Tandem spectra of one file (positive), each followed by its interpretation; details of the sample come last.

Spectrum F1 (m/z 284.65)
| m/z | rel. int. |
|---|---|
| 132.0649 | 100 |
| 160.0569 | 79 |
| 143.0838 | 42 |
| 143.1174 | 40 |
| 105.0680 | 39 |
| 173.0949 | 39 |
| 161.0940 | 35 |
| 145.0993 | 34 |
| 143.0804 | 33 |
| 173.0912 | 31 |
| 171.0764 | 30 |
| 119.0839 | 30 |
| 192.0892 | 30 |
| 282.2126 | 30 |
No formula scored well. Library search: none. Retention 888 s.

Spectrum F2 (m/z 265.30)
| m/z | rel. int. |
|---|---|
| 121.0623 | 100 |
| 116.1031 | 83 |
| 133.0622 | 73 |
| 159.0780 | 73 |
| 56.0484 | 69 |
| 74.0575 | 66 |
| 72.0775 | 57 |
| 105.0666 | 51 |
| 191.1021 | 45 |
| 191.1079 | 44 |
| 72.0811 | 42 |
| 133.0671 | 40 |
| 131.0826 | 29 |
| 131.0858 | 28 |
No formula scored well. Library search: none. Retention 888 s.

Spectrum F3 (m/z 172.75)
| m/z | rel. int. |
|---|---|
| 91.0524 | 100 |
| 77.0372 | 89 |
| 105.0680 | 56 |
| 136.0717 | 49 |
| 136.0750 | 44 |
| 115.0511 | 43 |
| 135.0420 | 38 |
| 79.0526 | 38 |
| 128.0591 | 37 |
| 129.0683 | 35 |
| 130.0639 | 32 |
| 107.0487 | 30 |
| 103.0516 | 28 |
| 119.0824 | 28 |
No formula scored well. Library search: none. Retention 887 s.

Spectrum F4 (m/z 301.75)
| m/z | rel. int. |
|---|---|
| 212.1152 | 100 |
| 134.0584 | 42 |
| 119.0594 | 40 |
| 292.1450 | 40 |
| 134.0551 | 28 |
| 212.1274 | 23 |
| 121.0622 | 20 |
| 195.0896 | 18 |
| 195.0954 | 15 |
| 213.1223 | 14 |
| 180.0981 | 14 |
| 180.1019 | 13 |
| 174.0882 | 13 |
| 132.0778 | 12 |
No formula scored well. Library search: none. Retention 888 s.

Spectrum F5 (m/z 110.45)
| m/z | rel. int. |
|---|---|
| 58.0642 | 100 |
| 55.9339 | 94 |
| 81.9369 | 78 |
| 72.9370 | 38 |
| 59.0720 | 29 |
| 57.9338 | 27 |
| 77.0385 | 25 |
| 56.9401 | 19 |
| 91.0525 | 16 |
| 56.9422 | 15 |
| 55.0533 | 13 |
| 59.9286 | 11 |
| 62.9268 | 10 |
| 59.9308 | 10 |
No formula scored well. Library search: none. Retention 888 s.

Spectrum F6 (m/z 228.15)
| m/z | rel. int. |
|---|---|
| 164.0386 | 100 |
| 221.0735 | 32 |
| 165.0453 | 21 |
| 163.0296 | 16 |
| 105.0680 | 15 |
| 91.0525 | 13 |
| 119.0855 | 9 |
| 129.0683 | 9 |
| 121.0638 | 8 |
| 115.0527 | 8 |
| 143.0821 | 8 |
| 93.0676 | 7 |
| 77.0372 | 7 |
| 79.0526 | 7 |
By mass alone: 119.0855 C9H11+. No formula scored well. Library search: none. Retention 888 s.

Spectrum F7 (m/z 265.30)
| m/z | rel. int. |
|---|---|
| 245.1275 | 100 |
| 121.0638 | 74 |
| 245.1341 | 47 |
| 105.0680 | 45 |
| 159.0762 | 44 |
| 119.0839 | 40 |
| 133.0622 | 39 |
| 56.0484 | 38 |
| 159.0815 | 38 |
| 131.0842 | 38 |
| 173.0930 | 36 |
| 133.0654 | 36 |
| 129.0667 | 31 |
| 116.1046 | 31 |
No formula scored well. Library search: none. Retention 887 s.

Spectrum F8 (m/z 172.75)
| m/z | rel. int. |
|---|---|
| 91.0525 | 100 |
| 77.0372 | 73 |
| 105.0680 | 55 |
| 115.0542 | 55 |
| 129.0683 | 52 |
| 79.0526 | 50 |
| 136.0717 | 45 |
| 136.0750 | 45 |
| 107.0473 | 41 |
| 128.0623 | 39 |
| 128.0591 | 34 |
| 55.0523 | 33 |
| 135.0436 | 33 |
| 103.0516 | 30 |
No formula scored well. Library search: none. Retention 888 s.

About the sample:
Source given for the study: Water
Preparation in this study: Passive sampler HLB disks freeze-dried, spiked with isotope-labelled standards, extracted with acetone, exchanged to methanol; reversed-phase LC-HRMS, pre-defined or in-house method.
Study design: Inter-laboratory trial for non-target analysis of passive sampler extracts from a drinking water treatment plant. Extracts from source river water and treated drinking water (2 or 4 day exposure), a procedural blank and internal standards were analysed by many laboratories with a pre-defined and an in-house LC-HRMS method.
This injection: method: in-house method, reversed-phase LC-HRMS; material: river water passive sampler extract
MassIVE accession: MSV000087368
